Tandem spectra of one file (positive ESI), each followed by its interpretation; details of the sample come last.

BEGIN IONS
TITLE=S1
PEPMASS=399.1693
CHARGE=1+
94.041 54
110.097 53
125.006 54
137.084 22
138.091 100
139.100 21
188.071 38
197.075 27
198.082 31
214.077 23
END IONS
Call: Formula candidates: C17H27N4O5S+, score 0.14. Low-mass fragments fit 138.091 C8H12NO+, 110.097 C7H12N+. Retention time: 0.9 min.

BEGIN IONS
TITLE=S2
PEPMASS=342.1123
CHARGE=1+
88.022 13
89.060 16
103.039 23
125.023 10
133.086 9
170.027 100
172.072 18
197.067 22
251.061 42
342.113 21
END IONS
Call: Low-mass fragments fit 125.023 C6H5O3+, 103.039 C4H7O3+, 89.060 C4H9O2+. Retention time: 0.9 min.

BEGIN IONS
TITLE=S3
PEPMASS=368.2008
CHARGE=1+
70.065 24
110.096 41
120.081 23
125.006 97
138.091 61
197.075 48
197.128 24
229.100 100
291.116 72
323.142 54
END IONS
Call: Formula candidates: C18H30N3O3S+, score 0.49. Mass differences fit C2H7N to 323.142. Low-mass fragments fit 138.091 C8H12NO+, 120.081 C8H10N+, 110.096 C7H12N+, 70.065 C4H8N+. Retention time: 1.0 min.

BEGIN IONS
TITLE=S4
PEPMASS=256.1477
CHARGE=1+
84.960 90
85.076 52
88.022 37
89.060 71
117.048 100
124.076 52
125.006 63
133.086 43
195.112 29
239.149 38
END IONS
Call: Low-mass fragments fit 124.076 C7H10NO+, 85.076 C4H9N2+. Retention time: 1.0 min.

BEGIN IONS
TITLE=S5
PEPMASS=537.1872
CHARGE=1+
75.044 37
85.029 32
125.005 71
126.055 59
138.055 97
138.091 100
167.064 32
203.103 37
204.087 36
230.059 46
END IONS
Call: Formula candidates: C23H34N2NaO9S+, score 0.14. Low-mass fragments fit 138.091 C8H12NO+, 138.055 C7H8NO2+, 126.055 C6H8NO2+, 85.029 C4H5O2+, 75.044 C3H7O2+. Retention time: 1.1 min.

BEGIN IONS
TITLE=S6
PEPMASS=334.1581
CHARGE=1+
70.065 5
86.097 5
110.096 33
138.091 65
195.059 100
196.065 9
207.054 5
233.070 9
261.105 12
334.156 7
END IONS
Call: Formula candidates: C17H24N3O2S+, score 0.56. The first would be C17H23N3O2S as [M+H]+. Low-mass fragments fit 138.091 C8H12NO+, 110.096 C7H12N+, 86.097 C5H12N+, 70.065 C4H8N+. Retention time: 1.1 min.

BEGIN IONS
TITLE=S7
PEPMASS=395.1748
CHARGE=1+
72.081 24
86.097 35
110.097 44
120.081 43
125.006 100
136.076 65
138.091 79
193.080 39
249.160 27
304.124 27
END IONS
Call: Formula candidates: C18H27N4O4S+, score 0.35. Low-mass fragments fit 138.091 C8H12NO+, 136.076 C8H10NO+, 120.081 C8H10N+, 110.097 C7H12N+, 86.097 C5H12N+, 72.081 C4H10N+. Retention time: 1.2 min.

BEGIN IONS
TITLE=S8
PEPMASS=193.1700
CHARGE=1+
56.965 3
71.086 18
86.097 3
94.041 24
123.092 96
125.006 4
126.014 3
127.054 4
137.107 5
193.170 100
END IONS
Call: Ion formula C12H21N2+; adduct and structure open. A better scan would help confirm this. Retention time: 1.3 min.

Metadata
Species: Homo sapiens
MS platform: Q Exactive
Study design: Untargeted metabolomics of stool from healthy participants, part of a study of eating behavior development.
Extract: ethanol-water (9:1)
Material: stool
Method: C18 RP-UHPLC, Q Exactive, positive mode
Clinical group: healthy
Title: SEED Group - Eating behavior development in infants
